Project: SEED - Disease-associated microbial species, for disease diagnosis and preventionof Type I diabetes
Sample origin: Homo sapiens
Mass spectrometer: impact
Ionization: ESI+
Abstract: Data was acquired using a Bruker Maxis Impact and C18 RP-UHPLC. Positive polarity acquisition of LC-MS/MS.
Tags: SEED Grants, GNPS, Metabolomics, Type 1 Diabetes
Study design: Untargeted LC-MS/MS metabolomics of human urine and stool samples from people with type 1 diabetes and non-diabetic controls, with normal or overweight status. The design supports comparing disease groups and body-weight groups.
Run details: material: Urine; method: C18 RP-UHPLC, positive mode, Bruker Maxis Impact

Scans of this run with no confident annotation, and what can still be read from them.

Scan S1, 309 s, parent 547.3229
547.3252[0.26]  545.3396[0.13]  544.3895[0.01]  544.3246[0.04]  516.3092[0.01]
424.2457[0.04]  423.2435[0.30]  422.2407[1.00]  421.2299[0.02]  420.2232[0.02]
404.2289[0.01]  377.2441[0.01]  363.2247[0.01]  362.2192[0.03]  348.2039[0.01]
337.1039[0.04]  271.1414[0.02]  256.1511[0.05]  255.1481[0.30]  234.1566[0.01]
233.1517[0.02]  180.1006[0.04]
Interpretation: Ion C32H43N4O4+, likely [M+H]+ of C32H42N4O4; structure open. This scan alone may not settle the call.
Peak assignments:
- 255.1481 C16H19N2O+
- 422.2407 C25H32N3O3+
- 547.3252 C32H43N4O4+ precursor

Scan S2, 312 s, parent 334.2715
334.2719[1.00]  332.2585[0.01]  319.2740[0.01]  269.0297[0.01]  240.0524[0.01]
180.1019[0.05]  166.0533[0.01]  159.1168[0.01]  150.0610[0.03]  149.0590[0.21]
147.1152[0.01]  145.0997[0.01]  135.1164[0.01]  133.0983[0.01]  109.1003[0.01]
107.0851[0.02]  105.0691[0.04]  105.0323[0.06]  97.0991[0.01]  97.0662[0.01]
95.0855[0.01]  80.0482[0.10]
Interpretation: Tentative composition C21H36NO2+.
Peak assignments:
- 80.0482 C5H6N+
- 95.0855 C7H11+
- 97.0662 C6H9O+
- 97.0991 C7H13+
- 105.0323 C7H5O+
- 105.0691 C8H9+
- 107.0851 C8H11+
- 109.1003 C8H13+
- 135.1164 C10H15+
- 145.0997 C11H13+
- 147.1152 C11H15+
- 149.0590 C9H9O2+
- 159.1168 C12H15+
- 180.1019 C10H14NO2+
- 334.2719 C21H36NO2+ precursor

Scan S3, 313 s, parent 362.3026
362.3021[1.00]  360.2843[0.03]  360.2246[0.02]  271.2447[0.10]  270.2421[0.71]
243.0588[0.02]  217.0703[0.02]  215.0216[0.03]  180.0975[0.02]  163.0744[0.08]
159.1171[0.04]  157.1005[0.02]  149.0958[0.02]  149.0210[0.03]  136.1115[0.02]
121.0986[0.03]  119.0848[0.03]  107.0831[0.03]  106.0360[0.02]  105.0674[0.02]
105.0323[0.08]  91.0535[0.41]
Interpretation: Tentatively C[N+](C)(CCCCCCCCCCCCCC(=O)O)Cc1ccccc1 or a related isomer (C23H40NO2, [M]+).
Candidates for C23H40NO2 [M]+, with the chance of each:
- C[N+](C)(CCCCCCCCCCCCCC(=O)O)Cc1ccccc1 (56%)
- Benzyl-(1-ethoxycarbonyl-undecyl)-dimethyl-ammonium, CCCCCCCCCCC(C(=O)OCC)[N+](C)(C)Cc1ccccc1 (3%)
- other (41%)
Peak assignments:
- 91.0535 C7H7+
- 105.0323 C7H5O+
- 119.0848 C9H11+
- 159.1171 C12H15+
- 163.0744 C10H11O2+
- 270.2421 C16H32NO2+ (C7H8 lost)
- 362.3021 C23H40NO2+ precursor

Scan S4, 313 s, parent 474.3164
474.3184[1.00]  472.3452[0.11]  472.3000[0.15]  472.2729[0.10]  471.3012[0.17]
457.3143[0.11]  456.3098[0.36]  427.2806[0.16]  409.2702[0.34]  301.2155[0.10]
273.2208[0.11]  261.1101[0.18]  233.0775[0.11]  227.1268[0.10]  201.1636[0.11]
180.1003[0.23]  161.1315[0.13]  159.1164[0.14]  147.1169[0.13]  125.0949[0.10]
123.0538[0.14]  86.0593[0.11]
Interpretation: Candidate ion formulas, none certain: C28H44NO5+ (92% of fragment height). Assuming C28H44NO5+: fragments: 456.3098 C28H42NO4+, 427.2806 C27H39O4+, 409.2702 C27H37O3+, 301.2155 C20H29O2+, 273.2208 C19H29O+, 261.1101 C15H17O4+, 233.0775 C13H13O4+, 227.1268 C12H19O4+, 201.1636 C15H21+, 180.1003 C10H14NO2+, 161.1315 C12H17+, 159.1164 C12H15+, 147.1169 C11H15+, 125.0949 C8H13O+, 86.0593 C4H8NO+. Precursor loses H2O to 456.3098.

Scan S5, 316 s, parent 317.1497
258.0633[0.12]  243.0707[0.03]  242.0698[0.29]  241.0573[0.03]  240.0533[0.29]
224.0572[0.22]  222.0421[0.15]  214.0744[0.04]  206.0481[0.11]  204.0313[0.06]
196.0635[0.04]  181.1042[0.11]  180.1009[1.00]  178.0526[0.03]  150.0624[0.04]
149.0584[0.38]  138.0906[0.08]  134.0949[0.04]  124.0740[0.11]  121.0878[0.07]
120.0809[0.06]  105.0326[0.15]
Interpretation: Tentative composition C17H21N2O4+. This scan alone may not settle the call.
Peak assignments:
- 105.0326 C7H5O+
- 120.0809 C8H10N+
- 124.0740 C7H10NO+
- 134.0949 C9H12N+
- 138.0906 C8H12NO+
- 149.0584 C9H9O2+
- 180.1009 C10H14NO2+

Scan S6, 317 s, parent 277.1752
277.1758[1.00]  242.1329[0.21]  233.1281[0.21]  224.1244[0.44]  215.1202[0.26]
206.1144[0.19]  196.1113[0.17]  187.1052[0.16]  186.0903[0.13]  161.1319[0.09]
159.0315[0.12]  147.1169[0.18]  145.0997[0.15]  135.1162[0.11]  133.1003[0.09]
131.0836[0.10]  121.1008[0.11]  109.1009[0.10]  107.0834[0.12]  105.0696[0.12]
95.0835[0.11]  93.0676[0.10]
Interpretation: Ion C15H26NaO3+, likely [M+Na]+ of C15H26O3; structure open.

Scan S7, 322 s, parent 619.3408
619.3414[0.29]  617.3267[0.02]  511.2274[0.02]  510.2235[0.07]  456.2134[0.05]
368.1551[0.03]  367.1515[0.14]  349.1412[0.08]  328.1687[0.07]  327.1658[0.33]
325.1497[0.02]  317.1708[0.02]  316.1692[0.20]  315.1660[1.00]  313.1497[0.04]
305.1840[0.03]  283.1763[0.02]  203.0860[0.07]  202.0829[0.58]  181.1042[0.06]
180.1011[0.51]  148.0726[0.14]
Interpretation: [M+Na]+ of C33H48N4O6, probably Stercobilinogen, CCC1C(=O)NC(Cc2[nH]c(Cc3[nH]c(CC4NC(=O)C(C)C4CC)c(C)c3CCC(=O)O)c(CCC(=O)O)c2C)C1C. Likely class: Tetrapyrroles and derivatives.
Candidates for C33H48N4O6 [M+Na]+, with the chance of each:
- Stercobilinogen, CCC1C(=O)NC(Cc2[nH]c(Cc3[nH]c(CC4NC(=O)C(C)C4CC)c(C)c3CCC(=O)O)c(CCC(=O)O)c2C)C1C (72%)
- other (28%)

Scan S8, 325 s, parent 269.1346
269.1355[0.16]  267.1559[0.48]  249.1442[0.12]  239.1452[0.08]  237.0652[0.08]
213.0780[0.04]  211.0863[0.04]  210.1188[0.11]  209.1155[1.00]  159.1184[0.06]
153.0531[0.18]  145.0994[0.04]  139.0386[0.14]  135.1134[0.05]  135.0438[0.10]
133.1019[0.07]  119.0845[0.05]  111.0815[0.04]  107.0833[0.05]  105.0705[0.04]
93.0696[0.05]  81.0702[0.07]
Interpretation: Tentatively CCCCCc1oc(CCC(=O)O)c(C(=O)O)c1C (C14H20O5, [M+H]+). This scan alone may not settle the call.
Candidates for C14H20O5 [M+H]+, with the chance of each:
- CCCCCc1oc(CCC(=O)O)c(C(=O)O)c1C (54%)
- other (46%)
Peak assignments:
- 81.0702 C6H9+
- 93.0696 C7H9+
- 105.0705 C8H9+
- 107.0833 C8H11+
- 111.0815 C7H11O+
- 119.0845 C9H11+
- 133.1019 C10H13+
- 135.0438 C8H7O2+
- 139.0386 C7H7O3+
- 145.0994 C11H13+
- 153.0531 C8H9O3+
- 209.1155 C12H17O3+ (C2H4O2 lost)
- 269.1355 C14H21O5+ precursor

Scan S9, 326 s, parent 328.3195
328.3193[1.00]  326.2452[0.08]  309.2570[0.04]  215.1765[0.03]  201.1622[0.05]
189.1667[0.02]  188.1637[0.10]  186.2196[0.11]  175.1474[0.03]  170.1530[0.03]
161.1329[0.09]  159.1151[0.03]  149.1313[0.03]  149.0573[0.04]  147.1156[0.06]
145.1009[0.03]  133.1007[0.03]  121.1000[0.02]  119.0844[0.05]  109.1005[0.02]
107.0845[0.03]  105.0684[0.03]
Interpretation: Tentative composition C20H42NO2+.
Peak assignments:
- 105.0684 C8H9+
- 107.0845 C8H11+
- 109.1005 C8H13+
- 119.0844 C9H11+
- 121.1000 C9H13+
- 133.1007 C10H13+
- 147.1156 C11H15+
- 149.1313 C11H17+
- 161.1329 C12H17+
- 170.1530 C10H20NO+
- 175.1474 C13H19+
- 186.2196 C12H28N+
- 188.1637 C10H22NO2+
- 328.3193 C20H42NO2+ precursor

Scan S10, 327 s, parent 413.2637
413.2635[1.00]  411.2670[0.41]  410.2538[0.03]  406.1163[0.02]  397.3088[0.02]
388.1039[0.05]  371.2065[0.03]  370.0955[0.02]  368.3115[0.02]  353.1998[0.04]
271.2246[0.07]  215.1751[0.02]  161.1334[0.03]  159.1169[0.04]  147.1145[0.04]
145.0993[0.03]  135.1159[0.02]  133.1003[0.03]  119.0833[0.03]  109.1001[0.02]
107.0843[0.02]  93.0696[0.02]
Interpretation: The ion is C24H38NaO4+. This scan alone may not settle the call.

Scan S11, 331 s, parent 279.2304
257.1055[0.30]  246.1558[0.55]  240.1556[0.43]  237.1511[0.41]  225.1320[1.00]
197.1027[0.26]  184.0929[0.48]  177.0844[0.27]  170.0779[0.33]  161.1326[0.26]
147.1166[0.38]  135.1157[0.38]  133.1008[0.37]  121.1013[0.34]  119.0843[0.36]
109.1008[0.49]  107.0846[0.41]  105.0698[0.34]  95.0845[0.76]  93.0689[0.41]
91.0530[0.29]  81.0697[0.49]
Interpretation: The ion is C18H31O2+. Some main peaks are unassigned, so the spectrum may be mixed.

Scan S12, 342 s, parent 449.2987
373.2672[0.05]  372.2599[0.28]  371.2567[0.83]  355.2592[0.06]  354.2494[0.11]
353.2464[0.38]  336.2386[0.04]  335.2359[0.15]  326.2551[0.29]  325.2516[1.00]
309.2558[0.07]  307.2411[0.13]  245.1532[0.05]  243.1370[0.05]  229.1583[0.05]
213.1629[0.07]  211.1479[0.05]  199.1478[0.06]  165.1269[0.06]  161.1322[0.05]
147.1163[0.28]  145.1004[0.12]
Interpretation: Candidate ion formulas, none certain: C25H41N2O5+ (100% of fragment height). Precursor loses C6H6 to 371.2567.

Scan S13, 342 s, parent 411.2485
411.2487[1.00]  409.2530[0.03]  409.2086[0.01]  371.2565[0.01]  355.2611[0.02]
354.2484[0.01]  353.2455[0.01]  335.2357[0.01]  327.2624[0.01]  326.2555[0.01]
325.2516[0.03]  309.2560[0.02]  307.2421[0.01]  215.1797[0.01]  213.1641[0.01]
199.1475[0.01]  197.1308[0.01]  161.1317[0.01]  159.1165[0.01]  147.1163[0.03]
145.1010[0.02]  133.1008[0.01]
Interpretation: Tentatively 3,12-Diketocholanic acid, CC(CCC(=O)O)C1CCC2C3CCC4CC(=O)CCC4(C)C3CC(=O)C12C or a related isomer (C24H36O4, [M+Na]+). Likely class: Steroids and steroid derivatives.
Candidates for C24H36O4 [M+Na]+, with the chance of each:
- 3,12-Diketocholanic acid, CC(CCC(=O)O)C1CCC2C3CCC4CC(=O)CCC4(C)C3CC(=O)C12C (41%)
- 3,7-Diketocholanic acid, CC(CCC(=O)O)C1CCC2C3C(=O)CC4CC(=O)CCC4(C)C3CCC12C (5%)
- other (54%)
Peak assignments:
- 133.1008 C10H13+
- 145.1010 C11H13+
- 147.1163 C11H15+
- 159.1165 C12H15+
- 161.1317 C12H17+
- 213.1641 C16H21+
- 215.1797 C16H23+
- 327.2624 C21H36NaO+ (C3O3 lost)
- 411.2487 C24H36NaO4+ precursor

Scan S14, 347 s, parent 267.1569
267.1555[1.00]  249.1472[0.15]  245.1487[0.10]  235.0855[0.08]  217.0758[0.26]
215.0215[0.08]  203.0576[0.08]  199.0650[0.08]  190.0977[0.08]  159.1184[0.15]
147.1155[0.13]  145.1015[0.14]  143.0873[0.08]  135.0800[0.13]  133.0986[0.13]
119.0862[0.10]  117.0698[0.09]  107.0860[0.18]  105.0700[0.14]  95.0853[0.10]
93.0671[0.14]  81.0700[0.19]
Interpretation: Ion C15H23O4+, likely [M+H]+ of C15H22O4; structure open.

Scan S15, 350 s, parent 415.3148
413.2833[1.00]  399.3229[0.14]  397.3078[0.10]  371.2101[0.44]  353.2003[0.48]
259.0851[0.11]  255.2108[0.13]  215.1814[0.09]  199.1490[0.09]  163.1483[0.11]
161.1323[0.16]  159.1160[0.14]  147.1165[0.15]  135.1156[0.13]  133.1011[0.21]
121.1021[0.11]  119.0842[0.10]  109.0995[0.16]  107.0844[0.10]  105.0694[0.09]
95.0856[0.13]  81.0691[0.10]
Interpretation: Tentative composition C27H43O3+. This scan alone may not settle the call.

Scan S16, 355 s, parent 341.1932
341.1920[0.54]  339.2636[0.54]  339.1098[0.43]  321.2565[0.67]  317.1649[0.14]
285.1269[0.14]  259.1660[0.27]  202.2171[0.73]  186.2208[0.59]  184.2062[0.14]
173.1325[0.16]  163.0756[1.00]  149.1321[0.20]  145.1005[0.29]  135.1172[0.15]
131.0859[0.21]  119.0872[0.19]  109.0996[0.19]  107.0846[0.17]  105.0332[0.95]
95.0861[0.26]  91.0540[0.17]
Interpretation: Low-mass fragments fit 135.1172 C10H15+, 95.0861 C7H11+.

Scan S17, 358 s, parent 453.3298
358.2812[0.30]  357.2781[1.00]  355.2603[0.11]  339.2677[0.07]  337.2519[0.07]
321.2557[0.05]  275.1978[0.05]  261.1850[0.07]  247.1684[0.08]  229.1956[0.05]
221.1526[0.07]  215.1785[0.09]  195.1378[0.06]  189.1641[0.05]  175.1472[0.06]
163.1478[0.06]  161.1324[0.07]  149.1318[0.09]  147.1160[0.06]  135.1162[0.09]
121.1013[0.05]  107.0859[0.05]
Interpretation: Candidate ion formulas, none certain: C25H45N2O5+ (100% of fragment height). Low-mass fragments fit 107.0859 C8H11+.

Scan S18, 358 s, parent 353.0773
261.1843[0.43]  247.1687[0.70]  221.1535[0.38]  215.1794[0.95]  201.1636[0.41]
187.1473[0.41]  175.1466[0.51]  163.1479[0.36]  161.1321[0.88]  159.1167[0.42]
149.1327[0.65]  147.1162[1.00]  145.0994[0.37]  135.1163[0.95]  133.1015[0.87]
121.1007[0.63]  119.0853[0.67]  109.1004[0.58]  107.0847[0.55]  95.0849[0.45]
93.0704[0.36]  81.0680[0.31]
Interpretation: Tentative composition C18H18KO5+. This scan alone may not settle the call.

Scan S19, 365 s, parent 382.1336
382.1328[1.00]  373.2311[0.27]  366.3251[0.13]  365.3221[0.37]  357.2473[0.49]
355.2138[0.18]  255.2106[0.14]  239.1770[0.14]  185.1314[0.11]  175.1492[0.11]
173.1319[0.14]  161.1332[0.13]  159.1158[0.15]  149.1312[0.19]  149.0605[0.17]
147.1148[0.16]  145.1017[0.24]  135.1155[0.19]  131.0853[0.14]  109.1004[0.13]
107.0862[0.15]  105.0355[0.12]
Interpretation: Low-mass fragments fit 107.0862 C8H11+.

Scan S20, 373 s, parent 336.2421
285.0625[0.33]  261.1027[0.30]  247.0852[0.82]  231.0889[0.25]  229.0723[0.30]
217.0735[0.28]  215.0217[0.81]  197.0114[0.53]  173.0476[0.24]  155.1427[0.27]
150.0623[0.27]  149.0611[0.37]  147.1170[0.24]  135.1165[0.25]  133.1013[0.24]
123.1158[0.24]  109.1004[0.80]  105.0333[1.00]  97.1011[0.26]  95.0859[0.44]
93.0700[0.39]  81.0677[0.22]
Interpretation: Reads as calcium adduct ion (CaC15H38NO4+).

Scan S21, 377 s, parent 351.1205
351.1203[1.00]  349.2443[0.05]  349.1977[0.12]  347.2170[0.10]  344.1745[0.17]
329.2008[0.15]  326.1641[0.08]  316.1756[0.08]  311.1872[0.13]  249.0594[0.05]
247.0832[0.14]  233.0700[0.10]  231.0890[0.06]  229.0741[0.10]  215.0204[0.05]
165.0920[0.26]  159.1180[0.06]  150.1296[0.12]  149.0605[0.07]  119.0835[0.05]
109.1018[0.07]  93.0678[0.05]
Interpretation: Tentative composition C19H20NaO5+. Another ion of the same compound would help confirm this.

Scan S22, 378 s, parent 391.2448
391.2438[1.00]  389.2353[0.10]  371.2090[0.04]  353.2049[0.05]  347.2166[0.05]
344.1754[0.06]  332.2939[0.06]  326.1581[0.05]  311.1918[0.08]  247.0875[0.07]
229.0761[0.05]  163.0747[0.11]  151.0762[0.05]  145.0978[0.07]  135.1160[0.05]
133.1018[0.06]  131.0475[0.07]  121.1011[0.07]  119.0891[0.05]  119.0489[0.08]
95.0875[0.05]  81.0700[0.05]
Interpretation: The ion is C21H36NaO5+. Another ion of the same compound would help confirm this.
